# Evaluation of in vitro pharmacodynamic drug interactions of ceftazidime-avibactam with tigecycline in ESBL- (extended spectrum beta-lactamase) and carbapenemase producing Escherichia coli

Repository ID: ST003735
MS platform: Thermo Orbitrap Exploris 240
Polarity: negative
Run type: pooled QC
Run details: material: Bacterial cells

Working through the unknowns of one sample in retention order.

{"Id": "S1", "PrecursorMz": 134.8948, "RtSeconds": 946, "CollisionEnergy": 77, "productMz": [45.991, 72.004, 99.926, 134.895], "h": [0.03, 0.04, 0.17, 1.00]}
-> Reads as inorganic or metal-containing ion. This scan alone may not settle the call.

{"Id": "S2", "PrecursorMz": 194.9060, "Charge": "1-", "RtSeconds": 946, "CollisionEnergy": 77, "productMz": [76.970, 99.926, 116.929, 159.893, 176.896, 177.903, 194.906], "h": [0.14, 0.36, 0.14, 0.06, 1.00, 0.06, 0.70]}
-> Reads as inorganic or metal-containing ion.

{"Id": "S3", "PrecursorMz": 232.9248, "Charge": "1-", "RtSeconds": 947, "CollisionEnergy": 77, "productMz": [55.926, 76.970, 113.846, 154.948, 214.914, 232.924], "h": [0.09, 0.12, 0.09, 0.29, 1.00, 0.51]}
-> Reads as inorganic or metal-containing ion. This scan alone may not settle the call.

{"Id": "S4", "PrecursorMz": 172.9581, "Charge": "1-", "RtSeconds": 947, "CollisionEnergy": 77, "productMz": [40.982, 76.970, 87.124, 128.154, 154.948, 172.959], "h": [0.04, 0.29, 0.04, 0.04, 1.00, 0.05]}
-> Best ion formula, uncertain: C2H5O5S2-. Another ion of the same compound would help confirm this.
Fragment ions: 172.959 = precursor | 154.948 = C2H3O4S2- loss of H2O | 76.970 = CHO2S- loss of CH4O3S

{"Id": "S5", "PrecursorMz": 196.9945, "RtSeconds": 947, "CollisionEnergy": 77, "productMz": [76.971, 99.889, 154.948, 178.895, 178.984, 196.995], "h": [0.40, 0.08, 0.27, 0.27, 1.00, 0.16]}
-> Reads as inorganic or metal-containing ion.

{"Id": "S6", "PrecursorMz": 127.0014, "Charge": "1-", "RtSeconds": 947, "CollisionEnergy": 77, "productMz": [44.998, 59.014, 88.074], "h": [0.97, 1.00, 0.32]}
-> Reads as salt cluster ion (C3H4O4Na-).

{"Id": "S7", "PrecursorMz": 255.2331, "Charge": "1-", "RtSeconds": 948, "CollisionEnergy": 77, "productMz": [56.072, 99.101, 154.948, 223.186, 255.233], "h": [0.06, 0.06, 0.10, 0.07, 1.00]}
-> The ion is C16H31O2-.

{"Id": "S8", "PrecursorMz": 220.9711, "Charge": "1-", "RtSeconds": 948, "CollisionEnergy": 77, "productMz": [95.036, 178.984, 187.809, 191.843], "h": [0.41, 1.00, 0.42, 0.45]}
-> Reads as inorganic or metal-containing ion.

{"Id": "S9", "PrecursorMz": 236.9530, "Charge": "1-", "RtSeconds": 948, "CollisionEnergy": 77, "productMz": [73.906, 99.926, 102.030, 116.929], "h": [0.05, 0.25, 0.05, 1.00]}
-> Reads as inorganic or metal-containing ion.

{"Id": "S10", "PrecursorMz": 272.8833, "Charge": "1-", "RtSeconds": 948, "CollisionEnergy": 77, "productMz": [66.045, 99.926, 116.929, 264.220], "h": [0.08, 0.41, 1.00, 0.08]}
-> Reads as inorganic or metal-containing ion.

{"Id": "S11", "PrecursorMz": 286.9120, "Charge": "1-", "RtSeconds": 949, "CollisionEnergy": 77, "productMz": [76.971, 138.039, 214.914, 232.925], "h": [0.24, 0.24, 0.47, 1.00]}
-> Reads as inorganic or metal-containing ion. This scan alone may not settle the call.

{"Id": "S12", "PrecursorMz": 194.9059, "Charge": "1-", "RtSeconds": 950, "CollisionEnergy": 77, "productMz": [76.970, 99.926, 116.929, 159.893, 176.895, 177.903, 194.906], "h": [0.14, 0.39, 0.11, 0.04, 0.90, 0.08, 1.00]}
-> Reads as inorganic or metal-containing ion.

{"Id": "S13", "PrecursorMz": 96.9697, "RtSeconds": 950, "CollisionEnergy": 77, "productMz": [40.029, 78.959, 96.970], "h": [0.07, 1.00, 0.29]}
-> Best ion formula, uncertain: CH2ClO3-. This scan alone may not settle the call.
Fragment ions: 96.970 = precursor | 78.959 = CClO2- loss of H2O
Chance of each structure for CH3ClO3 [M-H]-: chloromethanetriol, OC(O)(O)Cl (0.19) | other (0.81)

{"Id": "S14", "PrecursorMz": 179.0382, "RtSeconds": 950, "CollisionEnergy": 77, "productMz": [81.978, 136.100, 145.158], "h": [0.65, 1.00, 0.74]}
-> Reads as inorganic or metal-containing ion. This scan alone may not settle the call.

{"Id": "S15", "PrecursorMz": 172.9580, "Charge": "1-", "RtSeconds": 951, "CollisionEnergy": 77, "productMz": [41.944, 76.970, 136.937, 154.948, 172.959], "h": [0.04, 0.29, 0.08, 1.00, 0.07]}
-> Best ion formula, uncertain: C2H5O5S2-. Another ion of the same compound would help confirm this.
Fragment ions: 172.959 = precursor | 154.948 = C2H3O4S2- loss of H2O | 136.937 = C2HO3S2- loss of 2 H2O | 76.970 = CHO2S- loss of CH4O3S

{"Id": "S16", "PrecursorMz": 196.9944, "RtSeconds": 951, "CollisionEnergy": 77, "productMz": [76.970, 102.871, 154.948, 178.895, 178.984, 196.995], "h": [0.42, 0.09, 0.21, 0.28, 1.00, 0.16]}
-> Reads as inorganic or metal-containing ion.

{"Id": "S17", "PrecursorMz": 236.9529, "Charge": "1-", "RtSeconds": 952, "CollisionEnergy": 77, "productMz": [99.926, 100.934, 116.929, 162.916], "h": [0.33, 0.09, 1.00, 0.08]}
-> Reads as inorganic or metal-containing ion. This scan alone may not settle the call.

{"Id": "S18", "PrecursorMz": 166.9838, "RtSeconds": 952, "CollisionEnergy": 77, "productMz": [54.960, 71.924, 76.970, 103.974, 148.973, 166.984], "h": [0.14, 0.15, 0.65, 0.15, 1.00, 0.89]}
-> Reads as inorganic or metal-containing ion.

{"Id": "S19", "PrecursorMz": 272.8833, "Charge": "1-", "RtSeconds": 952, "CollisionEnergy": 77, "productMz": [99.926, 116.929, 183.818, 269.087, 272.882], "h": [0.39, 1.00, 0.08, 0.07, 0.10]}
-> Reads as inorganic or metal-containing ion.

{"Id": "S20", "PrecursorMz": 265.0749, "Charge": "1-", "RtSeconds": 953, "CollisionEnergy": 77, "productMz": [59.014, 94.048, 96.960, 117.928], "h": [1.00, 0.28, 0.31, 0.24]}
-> C10H17O6S-; most likely C10H18O6S as [M-H]-. No structure assigned. This scan alone may not settle the call.
Fragment ions: 96.960 = HO4S- loss of C10H16O2 | 59.014 = C2H3O2-

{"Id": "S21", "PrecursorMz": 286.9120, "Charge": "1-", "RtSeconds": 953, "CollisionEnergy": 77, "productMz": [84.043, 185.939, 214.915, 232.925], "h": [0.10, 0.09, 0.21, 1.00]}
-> Reads as inorganic or metal-containing ion.

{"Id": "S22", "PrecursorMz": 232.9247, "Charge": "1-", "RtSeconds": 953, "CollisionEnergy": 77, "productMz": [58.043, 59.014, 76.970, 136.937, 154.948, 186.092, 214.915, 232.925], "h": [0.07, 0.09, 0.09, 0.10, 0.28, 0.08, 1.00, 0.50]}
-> Reads as inorganic or metal-containing ion.

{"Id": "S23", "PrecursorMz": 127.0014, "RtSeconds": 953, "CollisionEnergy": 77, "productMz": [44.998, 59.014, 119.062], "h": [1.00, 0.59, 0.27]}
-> Reads as salt cluster ion (C3H4O4Na-). This scan alone may not settle the call.

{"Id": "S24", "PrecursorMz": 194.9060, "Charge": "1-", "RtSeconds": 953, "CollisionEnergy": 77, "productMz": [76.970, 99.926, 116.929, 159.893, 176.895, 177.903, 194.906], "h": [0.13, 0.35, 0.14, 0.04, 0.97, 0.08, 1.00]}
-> Reads as inorganic or metal-containing ion.

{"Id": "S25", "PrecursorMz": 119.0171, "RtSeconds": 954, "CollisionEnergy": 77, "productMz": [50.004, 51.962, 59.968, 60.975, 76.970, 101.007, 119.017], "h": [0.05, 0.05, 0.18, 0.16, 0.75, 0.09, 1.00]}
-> Best ion formula, uncertain: C4H7O2S-.
Fragment ions: 119.017 = precursor | 101.007 = C4H5OS- loss of H2O | 76.970 = CHO2S- loss of C3H6 | 60.975 = CHOS- loss of C3H6O

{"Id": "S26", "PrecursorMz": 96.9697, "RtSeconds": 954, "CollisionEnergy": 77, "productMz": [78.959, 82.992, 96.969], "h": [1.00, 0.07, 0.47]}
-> Best ion formula, uncertain: CH2ClO3-. This scan alone may not settle the call.
Fragment ions: 78.959 = CClO2- loss of H2O
Chance of each structure for CH3ClO3 [M-H]-: chloromethanetriol, OC(O)(O)Cl (0.22) | other (0.78)

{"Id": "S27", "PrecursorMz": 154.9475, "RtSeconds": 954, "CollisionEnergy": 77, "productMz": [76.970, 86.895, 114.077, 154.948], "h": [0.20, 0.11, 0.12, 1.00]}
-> Best ion formula, uncertain: C2H3O4S2-. This scan alone may not settle the call. The spectrum may be mixed.

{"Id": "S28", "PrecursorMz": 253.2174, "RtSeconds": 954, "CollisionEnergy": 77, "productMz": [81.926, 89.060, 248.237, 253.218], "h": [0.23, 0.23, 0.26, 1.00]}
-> Best ion formula, uncertain: C16H29O2-. The spectrum may be mixed.

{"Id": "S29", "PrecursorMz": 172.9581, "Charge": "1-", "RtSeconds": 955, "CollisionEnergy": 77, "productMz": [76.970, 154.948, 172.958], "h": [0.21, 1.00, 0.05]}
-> Best ion formula, uncertain: C2H5O5S2-. Another ion of the same compound would help confirm this.
Fragment ions: 172.958 = precursor | 154.948 = C2H3O4S2- loss of H2O | 76.970 = CHO2S- loss of CH4O3S

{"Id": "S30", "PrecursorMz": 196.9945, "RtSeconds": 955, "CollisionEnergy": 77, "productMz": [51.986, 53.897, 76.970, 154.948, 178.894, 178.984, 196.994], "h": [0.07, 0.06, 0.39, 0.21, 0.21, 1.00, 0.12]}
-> Reads as inorganic or metal-containing ion.

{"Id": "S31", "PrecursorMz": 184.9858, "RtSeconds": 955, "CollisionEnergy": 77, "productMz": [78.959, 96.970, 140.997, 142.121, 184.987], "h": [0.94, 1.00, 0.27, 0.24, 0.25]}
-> [M-H]- of C3H7O7P; a weak lead is 3-phosphoglyceric acid, O=C(O)C(O)COP(=O)(O)O or something close to it.
Fragment ions: 184.987 = precursor | 96.970 = H2O4P- loss of C3H4O3 | 78.959 = O3P- loss of C3H6O4
Chance of each structure for C3H7O7P [M-H]-: 3-phosphoglyceric acid, O=C(O)C(O)COP(=O)(O)O (0.39) | 2-phosphoglyceric acid, O=C(O)C(CO)OP(=O)(O)O (0.21) | other (0.40)

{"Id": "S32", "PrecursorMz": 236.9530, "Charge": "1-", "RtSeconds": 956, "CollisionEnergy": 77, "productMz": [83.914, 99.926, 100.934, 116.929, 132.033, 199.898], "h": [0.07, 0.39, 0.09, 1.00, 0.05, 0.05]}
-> Reads as inorganic or metal-containing ion. This scan alone may not settle the call.

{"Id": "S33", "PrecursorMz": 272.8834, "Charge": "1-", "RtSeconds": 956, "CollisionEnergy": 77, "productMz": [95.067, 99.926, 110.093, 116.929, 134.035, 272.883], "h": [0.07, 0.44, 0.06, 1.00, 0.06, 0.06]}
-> Reads as inorganic or metal-containing ion.

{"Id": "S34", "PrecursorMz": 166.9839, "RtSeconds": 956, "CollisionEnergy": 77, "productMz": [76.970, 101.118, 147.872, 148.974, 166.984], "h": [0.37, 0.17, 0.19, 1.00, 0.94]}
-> Best ion formula, uncertain: C4H7O3S2-. This scan alone may not settle the call.
Fragment ions: 166.984 = precursor | 148.974 = C4H5O2S2- loss of H2O | 76.970 = CHO2S- loss of C3H6OS
